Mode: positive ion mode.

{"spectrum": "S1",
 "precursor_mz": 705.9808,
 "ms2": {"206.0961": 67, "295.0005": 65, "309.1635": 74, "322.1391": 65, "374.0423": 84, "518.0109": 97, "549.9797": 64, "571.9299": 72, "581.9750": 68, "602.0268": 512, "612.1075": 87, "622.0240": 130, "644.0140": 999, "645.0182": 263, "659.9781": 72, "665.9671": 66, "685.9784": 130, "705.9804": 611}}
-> Mass differences fit HF to 685.9784. Eluted at 1.8 min.

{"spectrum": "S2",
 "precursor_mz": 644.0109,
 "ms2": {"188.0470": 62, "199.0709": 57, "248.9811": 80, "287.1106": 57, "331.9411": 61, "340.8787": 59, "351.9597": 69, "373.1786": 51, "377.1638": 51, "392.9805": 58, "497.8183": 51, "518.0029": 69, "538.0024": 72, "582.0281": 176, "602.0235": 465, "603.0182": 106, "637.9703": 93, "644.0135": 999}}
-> Best ion formula, uncertain: C23H19BrN9O5S2+. Eluted at 2.1 min.

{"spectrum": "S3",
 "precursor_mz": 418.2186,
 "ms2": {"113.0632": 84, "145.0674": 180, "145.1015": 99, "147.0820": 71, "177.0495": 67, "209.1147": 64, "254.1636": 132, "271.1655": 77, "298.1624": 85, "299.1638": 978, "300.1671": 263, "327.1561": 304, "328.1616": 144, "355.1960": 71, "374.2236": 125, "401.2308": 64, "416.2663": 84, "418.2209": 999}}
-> Best ion formula, uncertain: C21H33NNaO6+. This ion alone may not settle the call. Eluted at 4.1 min.

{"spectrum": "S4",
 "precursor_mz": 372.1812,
 "ms2": {"143.0874": 73, "145.0663": [711, "C10H9O+"], "147.0817": [79, "C10H11O+"], "159.0459": [97, "C10H7O2+"], "159.0818": [117, "C11H11O+"], "185.0955": 212, "197.0944": 75, "199.0757": [484, "C13H11O2+ (C8H15NO3 lost)"], "203.1062": 108, "225.0892": 79, "253.1598": [428, "C18H21O+ (C3H5NO4 lost)"], "254.1585": 91, "281.1534": [137, "C19H21O2+ (C2H5NO3 lost)"], "299.1638": [999, "C19H23O3+ (C2H3NO2 lost)"], "300.1680": 192, "313.1836": [164, "C20H25O3+ (CHNO2 lost)"], "314.1856": 84, "327.1570": 149}}
-> Best ion formula, uncertain: C21H26NO5+. Eluted at 4.6 min.

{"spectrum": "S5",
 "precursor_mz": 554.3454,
 "ms2": {"104.1097": 112, "125.0000": 27, "184.0739": [999, "C5H15NO4P+"], "185.0769": 85, "210.0909": 20, "222.0876": 51, "239.0938": 22, "247.0855": 20, "256.0959": [128, "C8H19NO6P+"], "299.1126": 91, "312.1194": 97, "326.1329": 24, "340.1549": [51, "C13H27NO7P+"], "520.3454": 24, "536.3369": 22, "554.3380": 33}}
-> Likely formula C26H52NO9P ([M+H]+, ion C26H53NO9P+). Class: Glycerophospholipids. Eluted at 5.3 min.
Candidates for C26H52NO9P [M+H]+, with the chance of each: CC(=O)OC(COCCCCCCCCCCCCCCCC(=O)O)COP(=O)([O-])OCC[N+](C)(C)C: 24%; CCCCCCCCC1OC1CCCCCCCC(=O)OCC(COP(=O)([O-])OCC[N+](C)(C)C)OO (in silico): 5%; not listed: 71%

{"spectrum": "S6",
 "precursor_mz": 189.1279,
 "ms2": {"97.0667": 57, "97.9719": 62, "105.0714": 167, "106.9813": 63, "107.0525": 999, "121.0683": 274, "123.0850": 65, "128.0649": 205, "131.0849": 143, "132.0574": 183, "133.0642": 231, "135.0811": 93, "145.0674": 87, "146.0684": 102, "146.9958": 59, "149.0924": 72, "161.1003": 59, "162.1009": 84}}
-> Best ion formula, uncertain: C13H17O+. The call may need more than this one scan. Much of the strong signal is not assigned to this ion. Eluted at 5.3 min.

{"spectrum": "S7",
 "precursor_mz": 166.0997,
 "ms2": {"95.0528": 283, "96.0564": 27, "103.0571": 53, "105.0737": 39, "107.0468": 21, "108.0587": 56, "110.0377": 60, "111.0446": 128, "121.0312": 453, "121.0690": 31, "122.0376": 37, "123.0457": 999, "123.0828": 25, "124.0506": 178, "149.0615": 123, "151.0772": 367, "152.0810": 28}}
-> By mass alone: 151.0772 C9H11O2+, 123.0457 C7H7O2+. Eluted at 5.4 min.

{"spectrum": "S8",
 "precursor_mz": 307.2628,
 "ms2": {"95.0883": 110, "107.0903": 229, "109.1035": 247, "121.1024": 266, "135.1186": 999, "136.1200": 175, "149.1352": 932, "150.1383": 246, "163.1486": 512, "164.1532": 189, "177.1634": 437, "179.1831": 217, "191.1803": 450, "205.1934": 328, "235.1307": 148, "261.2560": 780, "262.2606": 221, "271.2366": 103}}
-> Ion formula C20H35O2+; adduct and structure open. Eluted at 5.8 min.

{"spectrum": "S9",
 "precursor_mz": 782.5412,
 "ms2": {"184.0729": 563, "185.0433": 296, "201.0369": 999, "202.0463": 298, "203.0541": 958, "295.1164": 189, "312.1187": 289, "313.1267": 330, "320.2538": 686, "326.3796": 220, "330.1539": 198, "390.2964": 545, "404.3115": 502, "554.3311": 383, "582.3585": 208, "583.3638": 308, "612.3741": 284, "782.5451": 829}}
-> No annotation. Eluted at 7.9 min.

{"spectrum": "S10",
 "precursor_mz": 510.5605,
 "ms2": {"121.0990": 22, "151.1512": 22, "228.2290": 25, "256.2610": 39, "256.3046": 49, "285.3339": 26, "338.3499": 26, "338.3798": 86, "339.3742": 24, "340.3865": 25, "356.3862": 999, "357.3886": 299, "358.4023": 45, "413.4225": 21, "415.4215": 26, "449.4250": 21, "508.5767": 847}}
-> Best ion formula, uncertain: C34H72NO+. A better scan would help confirm this. Eluted at 9.6 min.

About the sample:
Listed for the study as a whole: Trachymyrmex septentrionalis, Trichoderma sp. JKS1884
Acquired on: maXis
Material: fungus garden
Treatment: Trichoderma sp. JKS1884
Time: day 0
Extract: dichloromethane:methanol 2:1
Title: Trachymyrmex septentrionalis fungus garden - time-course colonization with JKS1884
